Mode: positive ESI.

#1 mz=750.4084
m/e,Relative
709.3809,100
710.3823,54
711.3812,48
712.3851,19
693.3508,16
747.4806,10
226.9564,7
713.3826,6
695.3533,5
Tentative formulas, best first: C39H60NO13+ (score 0.09, explains 70%). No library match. Elutes at 9.8 min.

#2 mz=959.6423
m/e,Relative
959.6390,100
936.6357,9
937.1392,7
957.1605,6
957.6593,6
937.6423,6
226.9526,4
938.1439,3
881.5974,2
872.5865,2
Neutral losses: C6H6 to 881.5974. Formula: undetermined. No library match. Elutes at 9.8 min.

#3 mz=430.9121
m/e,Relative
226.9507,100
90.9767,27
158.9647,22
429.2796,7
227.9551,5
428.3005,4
Reads as inorganic or metal-containing ion. Elutes at 9.8 min.

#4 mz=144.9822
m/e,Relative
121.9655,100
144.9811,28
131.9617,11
Reads as inorganic or metal-containing ion. Elutes at 9.9 min.

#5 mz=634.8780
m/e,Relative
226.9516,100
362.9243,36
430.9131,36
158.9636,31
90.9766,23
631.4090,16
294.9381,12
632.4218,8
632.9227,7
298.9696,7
Reads as inorganic or metal-containing ion. Elutes at 9.9 min.

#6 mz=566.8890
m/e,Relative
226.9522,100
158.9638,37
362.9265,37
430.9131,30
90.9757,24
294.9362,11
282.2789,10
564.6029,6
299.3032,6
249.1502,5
Reads as inorganic or metal-containing ion. Elutes at 9.9 min.

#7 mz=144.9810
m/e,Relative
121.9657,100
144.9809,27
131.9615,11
Reads as inorganic or metal-containing ion. Elutes at 9.9 min.

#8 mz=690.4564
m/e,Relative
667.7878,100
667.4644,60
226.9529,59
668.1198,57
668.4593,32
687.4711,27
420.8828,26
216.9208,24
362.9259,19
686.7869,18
Formula: undetermined. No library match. Elutes at 9.9 min.

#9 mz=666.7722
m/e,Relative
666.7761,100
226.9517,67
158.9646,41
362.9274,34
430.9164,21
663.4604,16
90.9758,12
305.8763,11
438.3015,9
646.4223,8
Reads as inorganic or metal-containing ion. Elutes at 10.0 min.

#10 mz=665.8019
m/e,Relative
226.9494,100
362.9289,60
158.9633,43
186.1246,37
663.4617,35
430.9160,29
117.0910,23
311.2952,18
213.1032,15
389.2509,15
Reads as inorganic or metal-containing ion. Elutes at 10.0 min.

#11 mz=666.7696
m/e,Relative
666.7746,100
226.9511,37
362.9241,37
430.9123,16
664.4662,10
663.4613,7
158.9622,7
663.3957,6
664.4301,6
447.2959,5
Reads as inorganic or metal-containing ion. Elutes at 10.0 min.

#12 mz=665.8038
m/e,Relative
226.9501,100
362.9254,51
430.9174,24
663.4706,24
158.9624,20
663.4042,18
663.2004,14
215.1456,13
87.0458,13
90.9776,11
Reads as inorganic or metal-containing ion. Elutes at 10.0 min.

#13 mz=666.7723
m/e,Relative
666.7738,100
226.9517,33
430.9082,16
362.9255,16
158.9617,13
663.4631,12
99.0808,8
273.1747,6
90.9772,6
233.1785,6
Reads as inorganic or metal-containing ion. Elutes at 10.0 min.

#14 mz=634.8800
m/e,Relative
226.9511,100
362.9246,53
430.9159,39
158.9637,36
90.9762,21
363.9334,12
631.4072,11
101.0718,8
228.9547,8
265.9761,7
Reads as inorganic or metal-containing ion. Elutes at 10.0 min.

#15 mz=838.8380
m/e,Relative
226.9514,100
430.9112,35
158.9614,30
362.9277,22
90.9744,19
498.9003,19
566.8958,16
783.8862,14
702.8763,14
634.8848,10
Reads as salt cluster ion (C12H8O20F6Na11+). This scan alone may not settle the call. Elutes at 10.1 min.

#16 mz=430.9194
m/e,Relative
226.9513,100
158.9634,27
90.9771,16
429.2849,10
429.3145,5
Reads as inorganic or metal-containing ion. Elutes at 10.1 min.

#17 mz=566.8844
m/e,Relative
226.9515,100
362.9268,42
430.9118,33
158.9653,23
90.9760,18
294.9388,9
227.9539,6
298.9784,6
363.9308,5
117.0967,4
Reads as inorganic or metal-containing ion. Elutes at 10.2 min.

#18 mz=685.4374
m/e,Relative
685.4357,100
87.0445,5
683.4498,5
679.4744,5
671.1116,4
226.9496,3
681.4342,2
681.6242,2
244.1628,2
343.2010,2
Best ion formula, uncertain: C42H63NaO4P+. This ion alone may not settle the call. Elutes at 10.2 min.

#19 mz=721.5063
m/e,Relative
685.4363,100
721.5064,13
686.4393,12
Best ion formula, uncertain: C44H70N2O4P+. This ion alone may not settle the call. Much of the strong signal is not assigned to this ion. Elutes at 10.3 min.

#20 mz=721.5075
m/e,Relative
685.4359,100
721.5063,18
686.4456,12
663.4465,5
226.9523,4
Best ion formula, uncertain: C44H70N2O4P+. This ion alone may not settle the call. Much of the strong signal is not assigned to this ion. Elutes at 10.3 min.

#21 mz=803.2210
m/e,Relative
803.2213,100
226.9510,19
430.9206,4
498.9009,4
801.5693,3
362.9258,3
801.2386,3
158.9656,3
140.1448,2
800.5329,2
Formula: undetermined. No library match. Elutes at 10.3 min.

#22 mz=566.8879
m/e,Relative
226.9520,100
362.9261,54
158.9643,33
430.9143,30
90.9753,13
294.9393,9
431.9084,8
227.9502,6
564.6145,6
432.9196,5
Reads as inorganic or metal-containing ion. Elutes at 10.3 min.

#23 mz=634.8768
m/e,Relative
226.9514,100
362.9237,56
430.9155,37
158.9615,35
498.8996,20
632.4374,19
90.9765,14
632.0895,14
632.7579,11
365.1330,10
Reads as inorganic or metal-containing ion. Elutes at 10.3 min.

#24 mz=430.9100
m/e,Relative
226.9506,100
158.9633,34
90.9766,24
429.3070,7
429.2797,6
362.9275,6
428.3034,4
Reads as inorganic or metal-containing ion. Elutes at 10.4 min.

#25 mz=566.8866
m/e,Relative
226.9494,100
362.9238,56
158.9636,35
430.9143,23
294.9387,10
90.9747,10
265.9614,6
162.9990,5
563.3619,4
Reads as inorganic or metal-containing ion. Elutes at 10.4 min.

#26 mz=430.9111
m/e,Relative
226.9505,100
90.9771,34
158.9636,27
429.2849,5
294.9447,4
Reads as inorganic or metal-containing ion. Elutes at 10.4 min.

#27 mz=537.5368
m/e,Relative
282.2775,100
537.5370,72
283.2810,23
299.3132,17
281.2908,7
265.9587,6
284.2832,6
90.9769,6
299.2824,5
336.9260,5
[M+H]+ of C34H68N2O2; a weak lead is N-[2-(hexadecanoylamino)ethyl]hexadecanamide, CCCCCCCCCCCCCCCC(=O)NCCNC(=O)CCCCCCCCCCCCCCC or something close to it. Elutes at 10.4 min.
Possible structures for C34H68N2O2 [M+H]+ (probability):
  N-[2-(hexadecanoylamino)ethyl]hexadecanamide, CCCCCCCCCCCCCCCC(=O)NCCNC(=O)CCCCCCCCCCCCCCC (0.62)
  other (0.38)
Fragment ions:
  282.2775 C18H36NO+
  537.5370 C34H69N2O2+ precursor

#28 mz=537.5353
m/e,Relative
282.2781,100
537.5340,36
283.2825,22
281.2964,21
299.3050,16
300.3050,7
[M+H]+ of C34H68N2O2; a weak lead is N-[2-(hexadecanoylamino)ethyl]hexadecanamide, CCCCCCCCCCCCCCCC(=O)NCCNC(=O)CCCCCCCCCCCCCCC or something close to it. This scan alone may not settle the call. Elutes at 10.4 min.
Possible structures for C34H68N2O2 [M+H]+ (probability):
  N-[2-(hexadecanoylamino)ethyl]hexadecanamide, CCCCCCCCCCCCCCCC(=O)NCCNC(=O)CCCCCCCCCCCCCCC (0.70)
  other (0.30)
Fragment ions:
  281.2964 C18H37N2+
  282.2781 C18H36NO+
  299.3050 C18H39N2O+
  537.5340 C34H69N2O2+ precursor

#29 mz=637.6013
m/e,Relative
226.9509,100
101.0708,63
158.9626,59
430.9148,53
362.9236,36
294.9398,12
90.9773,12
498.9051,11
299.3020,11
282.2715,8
Reads as inorganic or metal-containing ion. Elutes at 10.4 min.

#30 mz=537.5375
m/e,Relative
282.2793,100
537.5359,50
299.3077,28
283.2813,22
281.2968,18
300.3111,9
[M+H]+ of C34H68N2O2; a weak lead is N-[2-(hexadecanoylamino)ethyl]hexadecanamide, CCCCCCCCCCCCCCCC(=O)NCCNC(=O)CCCCCCCCCCCCCCC or something close to it. This scan alone may not settle the call. Elutes at 10.4 min.
Possible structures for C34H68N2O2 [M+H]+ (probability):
  N-[2-(hexadecanoylamino)ethyl]hexadecanamide, CCCCCCCCCCCCCCCC(=O)NCCNC(=O)CCCCCCCCCCCCCCC (0.69)
  other (0.31)
Fragment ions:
  282.2793 C18H36NO+
  537.5359 C34H69N2O2+ precursor

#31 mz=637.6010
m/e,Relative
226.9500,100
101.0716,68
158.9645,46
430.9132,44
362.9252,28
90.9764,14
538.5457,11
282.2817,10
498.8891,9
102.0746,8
Reads as inorganic or metal-containing ion. Elutes at 10.5 min.

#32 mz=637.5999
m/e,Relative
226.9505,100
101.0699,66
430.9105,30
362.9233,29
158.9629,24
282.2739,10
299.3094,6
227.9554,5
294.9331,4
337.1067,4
Reads as inorganic or metal-containing ion. Elutes at 10.5 min.

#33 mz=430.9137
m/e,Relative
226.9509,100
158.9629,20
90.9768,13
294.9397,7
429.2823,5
Reads as inorganic or metal-containing ion. Elutes at 10.5 min.

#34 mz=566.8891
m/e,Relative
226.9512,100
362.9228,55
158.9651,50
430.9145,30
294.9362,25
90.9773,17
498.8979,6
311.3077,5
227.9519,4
Reads as inorganic or metal-containing ion. Elutes at 10.5 min.

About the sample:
Sample origin: Homo sapiens
MS platform: maXis
Study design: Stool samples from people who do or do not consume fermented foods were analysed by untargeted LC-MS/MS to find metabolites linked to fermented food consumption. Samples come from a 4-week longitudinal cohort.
Material: feces
Project: Danone fermentation study
Accession: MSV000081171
